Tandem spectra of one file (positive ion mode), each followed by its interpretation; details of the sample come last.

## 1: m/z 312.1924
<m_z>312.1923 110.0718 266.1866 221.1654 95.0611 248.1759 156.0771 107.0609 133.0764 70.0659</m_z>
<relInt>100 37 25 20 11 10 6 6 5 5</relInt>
C15H26N3O4+; most likely C15H25N3O4 as [M+H]+. No structure assigned. Likely class: Carboxylic acids and derivatives. (p = 0.90). RT = 2.1 min.
Peaks: 70.0659 C4H8N+ | 95.0611 C5H7N2+ | 107.0609 C6H7N2+ | 110.0718 C5H8N3+ | 133.0764 C8H9N2+ (C7H17NO4 lost) | 156.0771 C6H10N3O2+ (C9H16O2 lost) | 221.1654 C13H21N2O+ (C2H5NO3 lost) | 312.1923 precursor
Chance of each structure for C15H25N3O4 [M+H]+: CCCCCC1OC(O)CC1n1cnc(CC(N)C(=O)O)c1 (29%) | O=C(CCCCCCCCO)NC(Cc1cnc[nH]1)C(=O)O (in silico) (4%) | none of these (67%)

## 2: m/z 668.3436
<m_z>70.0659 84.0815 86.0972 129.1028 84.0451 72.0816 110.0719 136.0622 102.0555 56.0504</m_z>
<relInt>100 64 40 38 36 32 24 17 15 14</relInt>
Small ions: 129.1028 C6H13N2O+, 110.0719 C5H8N3+, 102.0555 C4H8NO2+, 86.0972 C5H12N+, 84.0815 C5H10N+, 84.0451 C4H6NO+, 72.0816 C4H10N+, 70.0659 C4H8N+, 56.0504 C3H6N+. RT = 2.3 min

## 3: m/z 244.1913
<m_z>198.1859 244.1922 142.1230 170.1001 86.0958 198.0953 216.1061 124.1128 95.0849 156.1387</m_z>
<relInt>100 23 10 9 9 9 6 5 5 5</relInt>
Tentative composition C13H26NO3+. Another ion of the same compound would help confirm this. (p = 0.85). RT = 2.4 min.
Peaks: 124.1128 C8H14N+ (C5H12O3 lost) | 142.1230 C8H16NO+ (C5H10O2 lost) | 156.1387 C9H18NO+ (C4H8O2 lost) | 198.1859 C12H24NO+ (CH2O2 lost) | 244.1922 precursor

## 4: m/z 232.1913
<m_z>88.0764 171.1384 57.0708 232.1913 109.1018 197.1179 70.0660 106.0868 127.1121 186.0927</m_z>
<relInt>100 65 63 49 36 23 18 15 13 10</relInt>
[M+H]+ of C12H25NO3; best candidate, uncertain: N,N-bis(2-hydroxyethyl)octanamide, CCCCCCCC(=O)N(CCO)CCO. (p = 0.61). RT = 2.5 min.
Peaks: 57.0708 C4H9+ (C8H17NO3 lost) | 70.0660 C4H8N+ (C8H18O3 lost) | 88.0764 C4H10NO+ (C8H16O2 lost) | 106.0868 C4H12NO2+ (C8H14O lost) | 109.1018 C8H13+ (C4H13NO3 lost) | 127.1121 C8H15O+ (C4H11NO2 lost) | 171.1384 C10H19O2+ (C2H7NO lost) | 232.1913 precursor
Chance of each structure for C12H25NO3 [M+H]+: N,N-bis(2-hydroxyethyl)octanamide, CCCCCCCC(=O)N(CCO)CCO (61%) | none of these (39%)

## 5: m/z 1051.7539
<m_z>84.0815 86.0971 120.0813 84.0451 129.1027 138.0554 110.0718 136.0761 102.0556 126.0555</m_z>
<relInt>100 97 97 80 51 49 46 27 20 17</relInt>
Small ions: 126.0555 C6H8NO2+, 120.0813 C8H10N+, 110.0718 C5H8N3+, 102.0556 C4H8NO2+, 86.0971 C5H12N+, 84.0815 C5H10N+, 84.0451 C4H6NO+. RT = 2.5 min

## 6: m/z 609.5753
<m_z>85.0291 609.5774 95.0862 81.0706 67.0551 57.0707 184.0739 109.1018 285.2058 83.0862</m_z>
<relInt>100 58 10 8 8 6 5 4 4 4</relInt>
Small ions: 95.0862 C7H11+, 85.0291 C4H5O2+, 81.0706 C6H9+, 67.0551 C5H7+, 57.0707 C4H9+. RT = 3.4 min

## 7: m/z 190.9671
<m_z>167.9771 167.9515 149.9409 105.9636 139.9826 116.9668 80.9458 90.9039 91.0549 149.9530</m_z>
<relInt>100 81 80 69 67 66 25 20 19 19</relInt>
Likely inorganic or metal-containing ion. (p = 0.80). RT = 7.1 min

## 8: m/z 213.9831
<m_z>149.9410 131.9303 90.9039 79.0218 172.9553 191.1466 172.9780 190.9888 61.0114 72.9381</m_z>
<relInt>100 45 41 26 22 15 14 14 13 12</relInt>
Likely inorganic or metal-containing ion. (p = 0.80). RT = 7.5 min

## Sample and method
Organism or sample type: Mus musculus
Acquired on: Q Exactive Plus
Sample metadata: latitude and longitude as deposited: 35.19 N, 97.44 W; extract: methanol-water then dichloromethane-methanol; health: influenza; method: C8 reverse phase, positive polarity, ddMS2, Q Exactive Plus; material: lung tissue; treatment: influenza A virus infection
Study: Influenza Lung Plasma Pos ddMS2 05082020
